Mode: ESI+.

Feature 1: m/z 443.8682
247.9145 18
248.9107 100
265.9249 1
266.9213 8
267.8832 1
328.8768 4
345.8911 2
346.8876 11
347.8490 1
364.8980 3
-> Likely inorganic or metal-containing ion. Estimated probability 0.65. Elutes at 2.1 min.

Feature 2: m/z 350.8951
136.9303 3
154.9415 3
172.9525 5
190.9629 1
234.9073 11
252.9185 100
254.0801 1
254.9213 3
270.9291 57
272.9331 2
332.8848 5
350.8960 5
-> Likely inorganic or metal-containing ion. Estimated probability 0.80. Elutes at 2.2 min.

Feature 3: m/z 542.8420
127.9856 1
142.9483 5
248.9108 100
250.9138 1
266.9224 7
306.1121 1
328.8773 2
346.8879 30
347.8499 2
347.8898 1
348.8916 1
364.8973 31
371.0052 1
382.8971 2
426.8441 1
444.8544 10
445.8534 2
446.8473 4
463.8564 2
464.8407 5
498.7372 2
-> Likely inorganic or metal-containing ion. Estimated probability 0.80. Elutes at 2.3 min.

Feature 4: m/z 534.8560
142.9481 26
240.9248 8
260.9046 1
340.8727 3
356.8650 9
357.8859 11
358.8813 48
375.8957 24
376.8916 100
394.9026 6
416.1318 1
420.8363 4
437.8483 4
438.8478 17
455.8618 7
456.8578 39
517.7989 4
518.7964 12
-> Likely inorganic or metal-containing ion. Estimated probability 0.80. Elutes at 2.3 min.

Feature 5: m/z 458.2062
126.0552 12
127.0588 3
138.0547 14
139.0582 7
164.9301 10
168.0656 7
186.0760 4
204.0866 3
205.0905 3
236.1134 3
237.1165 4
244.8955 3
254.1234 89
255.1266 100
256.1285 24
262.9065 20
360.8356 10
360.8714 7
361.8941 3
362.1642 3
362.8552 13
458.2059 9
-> Low-mass fragments fit 168.0656 C8H10NO3+, 126.0552 C6H8NO2+. Formula: undetermined. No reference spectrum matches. Elutes at 2.3 min.

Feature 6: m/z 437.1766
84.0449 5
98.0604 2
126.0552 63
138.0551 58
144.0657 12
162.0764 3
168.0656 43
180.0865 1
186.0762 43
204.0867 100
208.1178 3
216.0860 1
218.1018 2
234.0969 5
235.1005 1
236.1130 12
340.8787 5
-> Low-mass fragments fit 168.0656 C8H10NO3+, 144.0657 C6H10NO3+, 138.0551 C7H8NO2+, 126.0552 C6H8NO2+. Candidate ion formulas, none certain: C21H29N2O6S+ (score 0.27, explains 96%). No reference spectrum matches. Elutes at 2.7 min.

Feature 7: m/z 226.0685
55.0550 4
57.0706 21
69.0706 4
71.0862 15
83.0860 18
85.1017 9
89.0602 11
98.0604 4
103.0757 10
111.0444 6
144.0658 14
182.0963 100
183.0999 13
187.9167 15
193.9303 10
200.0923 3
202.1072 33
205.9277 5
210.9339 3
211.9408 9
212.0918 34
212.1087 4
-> Low-mass fragments fit 144.0658 C6H10NO3+, 111.0444 C6H7O2+, 103.0757 C5H11O2+, 89.0602 C4H9O2+. Formula: undetermined. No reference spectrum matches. Elutes at 3.0 min.

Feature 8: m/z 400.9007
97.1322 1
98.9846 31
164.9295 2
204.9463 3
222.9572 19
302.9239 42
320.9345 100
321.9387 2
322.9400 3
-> Likely inorganic or metal-containing ion. Estimated probability 0.80. Elutes at 3.0 min.

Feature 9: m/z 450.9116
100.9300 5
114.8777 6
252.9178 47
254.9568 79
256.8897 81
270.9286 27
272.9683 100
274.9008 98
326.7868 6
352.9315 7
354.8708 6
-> Likely inorganic or metal-containing ion. Estimated probability 0.80. Elutes at 3.1 min.

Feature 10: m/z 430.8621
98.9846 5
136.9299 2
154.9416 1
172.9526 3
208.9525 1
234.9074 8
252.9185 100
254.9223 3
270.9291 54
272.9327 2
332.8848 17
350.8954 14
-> Likely inorganic or metal-containing ion. Estimated probability 0.80. Elutes at 3.2 min.

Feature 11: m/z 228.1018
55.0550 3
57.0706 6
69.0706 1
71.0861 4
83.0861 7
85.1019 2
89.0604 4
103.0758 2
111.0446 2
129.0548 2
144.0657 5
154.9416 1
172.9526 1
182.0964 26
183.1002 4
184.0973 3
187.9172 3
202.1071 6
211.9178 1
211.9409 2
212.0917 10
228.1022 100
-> C14H14NO2+; most likely C14H13NO2 as [M+H]+. No structure assigned. Elutes at 3.6 min.

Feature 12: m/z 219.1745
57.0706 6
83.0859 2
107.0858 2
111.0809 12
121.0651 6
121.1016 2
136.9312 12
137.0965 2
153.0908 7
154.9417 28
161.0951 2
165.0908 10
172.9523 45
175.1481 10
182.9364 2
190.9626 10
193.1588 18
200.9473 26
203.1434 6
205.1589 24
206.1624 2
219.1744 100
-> Composition C15H23O+; not identified further. Elutes at 3.8 min.

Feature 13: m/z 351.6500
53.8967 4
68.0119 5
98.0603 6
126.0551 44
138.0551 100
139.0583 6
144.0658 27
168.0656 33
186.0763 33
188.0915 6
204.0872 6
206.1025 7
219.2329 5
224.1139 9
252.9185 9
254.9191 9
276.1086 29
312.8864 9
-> Low-mass fragments fit 144.0658 C6H10NO3+, 138.0551 C7H8NO2+, 126.0551 C6H8NO2+, 98.0603 C5H8NO+. Formula: undetermined. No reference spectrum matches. Elutes at 4.0 min.

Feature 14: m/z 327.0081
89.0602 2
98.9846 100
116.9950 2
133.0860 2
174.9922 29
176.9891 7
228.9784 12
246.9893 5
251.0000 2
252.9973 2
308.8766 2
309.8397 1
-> Formula: undetermined. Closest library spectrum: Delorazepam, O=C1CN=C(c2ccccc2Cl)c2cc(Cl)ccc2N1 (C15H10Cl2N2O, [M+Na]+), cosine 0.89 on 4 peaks; too weak to name it. Elutes at 4.1 min.

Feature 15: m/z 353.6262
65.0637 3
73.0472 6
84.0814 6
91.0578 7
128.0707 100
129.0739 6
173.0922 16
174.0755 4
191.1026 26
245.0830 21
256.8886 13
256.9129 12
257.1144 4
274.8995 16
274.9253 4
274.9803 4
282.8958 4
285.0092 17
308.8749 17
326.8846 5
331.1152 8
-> Low-mass fragments fit 128.0707 C6H10NO2+, 84.0814 C5H10N+. Formula: undetermined. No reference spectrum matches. Elutes at 4.2 min.

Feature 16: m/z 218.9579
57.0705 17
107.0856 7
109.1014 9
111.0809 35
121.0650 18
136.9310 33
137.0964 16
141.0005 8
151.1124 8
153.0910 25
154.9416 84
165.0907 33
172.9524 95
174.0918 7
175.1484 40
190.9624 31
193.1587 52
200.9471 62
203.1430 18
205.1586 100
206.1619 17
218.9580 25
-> Neutral losses: CO to 190.9624. Formula: undetermined. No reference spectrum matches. Elutes at 4.9 min.

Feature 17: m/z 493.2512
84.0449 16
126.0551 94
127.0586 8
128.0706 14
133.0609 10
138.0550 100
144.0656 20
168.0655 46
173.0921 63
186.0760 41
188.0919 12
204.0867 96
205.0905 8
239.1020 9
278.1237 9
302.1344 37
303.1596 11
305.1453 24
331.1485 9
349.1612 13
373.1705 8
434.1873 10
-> Low-mass fragments fit 173.0921 C7H13N2O3+, 168.0655 C8H10NO3+, 144.0656 C6H10NO3+, 138.0550 C7H8NO2+, 128.0706 C6H10NO2+, 126.0551 C6H8NO2+, 84.0449 C4H6NO+. Possible markers: 84.0449 (glutamate or glutamine fragment). Formula: undetermined. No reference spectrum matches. Elutes at 5.6 min.

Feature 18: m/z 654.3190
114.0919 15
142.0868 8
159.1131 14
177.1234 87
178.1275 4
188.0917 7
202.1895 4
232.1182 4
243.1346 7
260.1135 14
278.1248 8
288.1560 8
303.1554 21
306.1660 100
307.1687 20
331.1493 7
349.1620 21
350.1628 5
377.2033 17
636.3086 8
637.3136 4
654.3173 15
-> Low-mass fragments fit 159.1131 C7H15N2O2+, 142.0868 C7H12NO2+, 114.0919 C6H12NO+. Candidate ion formulas, none certain: C33H44N5O9+ (score 0.17, explains 93%). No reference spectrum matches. Elutes at 6.0 min.

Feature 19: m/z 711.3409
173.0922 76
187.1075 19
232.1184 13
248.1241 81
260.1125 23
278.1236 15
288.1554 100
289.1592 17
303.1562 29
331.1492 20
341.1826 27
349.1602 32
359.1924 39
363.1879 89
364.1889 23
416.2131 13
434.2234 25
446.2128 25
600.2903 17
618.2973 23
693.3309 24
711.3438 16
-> Low-mass fragments fit 173.0922 C7H13N2O3+. Candidate ion formulas, none certain: C35H47N6O10+ (score 0.12, explains 91%). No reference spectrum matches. Elutes at 6.5 min.

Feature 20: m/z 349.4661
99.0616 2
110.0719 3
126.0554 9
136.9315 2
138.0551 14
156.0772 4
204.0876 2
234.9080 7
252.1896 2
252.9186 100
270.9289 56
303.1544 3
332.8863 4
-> Low-mass fragments fit 138.0551 C7H8NO2+, 126.0554 C6H8NO2+. Formula: undetermined. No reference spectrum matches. Elutes at 6.5 min.

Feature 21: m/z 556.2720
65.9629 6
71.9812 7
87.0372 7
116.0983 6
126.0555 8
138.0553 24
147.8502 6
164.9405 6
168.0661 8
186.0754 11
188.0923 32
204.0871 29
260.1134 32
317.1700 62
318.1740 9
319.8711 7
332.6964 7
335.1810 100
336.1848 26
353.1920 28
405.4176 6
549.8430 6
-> Low-mass fragments fit 168.0661 C8H10NO3+, 138.0553 C7H8NO2+, 126.0555 C6H8NO2+. Formula: undetermined. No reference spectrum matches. Elutes at 6.8 min.

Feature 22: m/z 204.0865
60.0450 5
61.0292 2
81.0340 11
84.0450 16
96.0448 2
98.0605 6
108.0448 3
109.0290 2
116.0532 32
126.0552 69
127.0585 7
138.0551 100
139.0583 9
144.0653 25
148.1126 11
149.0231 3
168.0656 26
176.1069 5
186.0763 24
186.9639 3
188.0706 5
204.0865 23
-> Low-mass fragments fit 144.0653 C6H10NO3+, 138.0551 C7H8NO2+, 126.0552 C6H8NO2+, 98.0605 C5H8NO+, 84.0450 C4H6NO+, 81.0340 C5H5O+, 60.0450 C2H6NO+. Possible markers: 84.0450 (glutamate or glutamine fragment). Formula: undetermined. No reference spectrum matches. Elutes at 7.4 min.

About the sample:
Species: Clostridium difficile
MS platform: UHPLC dionex 3000- qExactive Focus
Study design: Peptidoglycan muropeptide composition of Clostridium difficile 630Δerm and N-deacetylase mutants (pgdA, pgdB, csfV/pdaV, double and triple) was compared. The aim was to identify which enzymes N-deacetylate peptidoglycan, including complemented strains.
Sample metadata: medium: sporulation medium; strain: 630Δerm; time: 6 h exponential growth; material: peptidoglycan muropeptides from vegetative cells; genotype: csfV ΔpgdA double mutant
Data set: 2020 LCMS CdifficilePGs deacetylation
